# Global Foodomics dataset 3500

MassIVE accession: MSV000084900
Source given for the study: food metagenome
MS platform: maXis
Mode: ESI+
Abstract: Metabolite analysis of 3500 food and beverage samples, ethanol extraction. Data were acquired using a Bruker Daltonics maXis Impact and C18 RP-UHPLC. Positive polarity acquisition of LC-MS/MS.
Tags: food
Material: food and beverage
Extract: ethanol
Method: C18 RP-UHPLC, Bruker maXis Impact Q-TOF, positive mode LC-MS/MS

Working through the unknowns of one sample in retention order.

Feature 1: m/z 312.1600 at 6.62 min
# Very strong [over 70%]
141.0697 [C11H9+ loss of C8H13NO3] 169.0642 [C12H9O+ loss of C7H13NO2]
# Strong [30 to 70%]
227.0707 [C14H11O3+ loss of C5H11N]
# Medium [10 to 30%]
112.0749 [C6H10NO+] 131.0493 [C9H7O+ loss of C10H15NO2] 170.0678 197.0592 [C13H9O2+ loss of C6H13NO] 199.0740 [C13H11O2+ loss of C6H11NO]
# Weak [up to 10%]
125.0600 [C7H9O2+ loss of C12H13NO] 138.0894 142.0706 149.0577 164.1104 198.0626
Call: [M+H]+ of C19H21NO3, probably Piperettine, O=C(C=CC=CC=Cc1ccc2c(c1)OCO2)N1CCCCC1. Class: Benzodioxoles.
Possible structures for C19H21NO3 [M+H]+ (probability): Piperettine, O=C(C=CC=CC=Cc1ccc2c(c1)OCO2)N1CCCCC1: 70%; none of these: 30%

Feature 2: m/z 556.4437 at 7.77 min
# Very strong [over 70%]
133.0860 [C6H13O3+]
# Strong [30 to 70%]
89.0606 [C4H9O2+] 371.2261 [C16H35O9+ loss of C12H27N]
# Medium [10 to 30%]
177.1116 [C8H17O4+]
# Weak [up to 10%]
134.0893 178.1165 221.1299 239.1399 283.1754 [C12H27O7+] 327.1985 [C14H31O8+] 372.2282
Call: Likely Octaethylene glycol monododecyl ether, CCCCCCCCCCCCOCCOCCOCCOCCOCCOCCOCCOCCO or a close isomer (C28H58O9, [M+NH4]+).
Possible structures for C28H58O9 [M+NH4]+ (probability): Octaethylene glycol monododecyl ether, CCCCCCCCCCCCOCCOCCOCCOCCOCCOCCOCCOCCO: 74%; none of these: 26%

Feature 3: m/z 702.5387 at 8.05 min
# Very strong [over 70%]
133.0860 [C6H13O3+]
# Strong [30 to 70%]
89.0600 [C4H9O2+] 177.1105 503.3068 [C22H47O12+ loss of C13H29N]
# Medium [10 to 30%]
504.3103 702.5346 [C35H76NO12+ (precursor)]
# Weak [up to 10%]
134.0923 175.0959 [C8H15O4+] 178.1161 184.0737 221.1395 353.2160 415.2532 459.2876
Call: Tentative composition C35H76NO12+.
Possible structures for C35H72O12 [M+NH4]+ (probability): CCCCCCCCCCCCCOCCOCCOCCOCCOCCOCCOCCOCCOCCOCCOCCO: 26%; CCCCCCCCCCCC(C)OCCOCCOCCOCCOCCOCCOCCOCCOCCOCCOCCO (in silico): 4%; none of these: 70%

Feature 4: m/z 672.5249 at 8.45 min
# Very strong [over 70%]
133.0858 [C6H13O3+]
# Strong [30 to 70%]
177.1112 [C8H17O4+] 459.2789 [C20H43O11+]
# Medium [10 to 30%]
89.0608 221.1390 [C10H21O5+] 460.2817 672.5284 [C34H74NO11+ (precursor)]
# Weak [up to 10%]
134.0890 415.2528 [C18H39O10+]
Call: Tentative composition C34H74NO11+. A better scan would help confirm this.
Possible structures for C34H70O11 [M+NH4]+ (probability): CCCCCCCCCCCCCCOCCOCCOCCOCCOCCOCCOCCOCCOCCOCCO: 8%; CCCCCCCCOCCOCCOCCOCCOCCOCCOCCOCCOCCOCCOCCCCCC: 7%; CCCCCCCOCCOCCOCCOCCOCCOCCOCCOCCOCCOCCOCCCCCCC: 4%; none of these: 81%

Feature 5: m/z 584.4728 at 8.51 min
# Very strong [over 70%]
89.0601 [C4H9O2+] 133.0855 [C6H13O3+]
# Strong [30 to 70%]
177.1118 [C8H17O4+]
# Medium [10 to 30%]
371.2281 [C16H35O9+]
# Weak [up to 10%]
178.1092 584.4786 [C30H66NO9+ (precursor)]
Call: [M+NH4]+ of C30H62O9; a weak lead is CCCCCCCCCCCCCCOCCOCCOCCOCCOCCOCCOCCOCCO or something close to it. Class: Organooxygen compounds.
Possible structures for C30H62O9 [M+NH4]+ (probability): CCCCCCCCCCCCCCOCCOCCOCCOCCOCCOCCOCCOCCO: 60%; none of these: 40%

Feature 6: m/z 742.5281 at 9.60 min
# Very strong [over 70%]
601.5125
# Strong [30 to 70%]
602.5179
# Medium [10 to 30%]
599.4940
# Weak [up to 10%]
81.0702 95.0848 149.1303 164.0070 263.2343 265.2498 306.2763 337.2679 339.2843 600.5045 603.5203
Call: Tentative composition C41H75NO8P+. The selected precursor is its M+2 isotope peak.

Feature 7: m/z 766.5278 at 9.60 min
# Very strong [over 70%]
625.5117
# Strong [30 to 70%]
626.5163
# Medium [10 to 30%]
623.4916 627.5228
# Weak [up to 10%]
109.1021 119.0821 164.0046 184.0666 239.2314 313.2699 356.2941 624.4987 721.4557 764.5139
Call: Tentatively the lipid PE 36:3 (C41H76NO8P, [M+Na]+). The selected precursor is its M+2 isotope peak.

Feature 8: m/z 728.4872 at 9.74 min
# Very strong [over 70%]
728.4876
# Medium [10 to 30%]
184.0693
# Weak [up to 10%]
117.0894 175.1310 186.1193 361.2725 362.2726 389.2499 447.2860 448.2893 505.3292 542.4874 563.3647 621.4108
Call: Tentative composition C39H71NO9P+. A better scan would help confirm this.
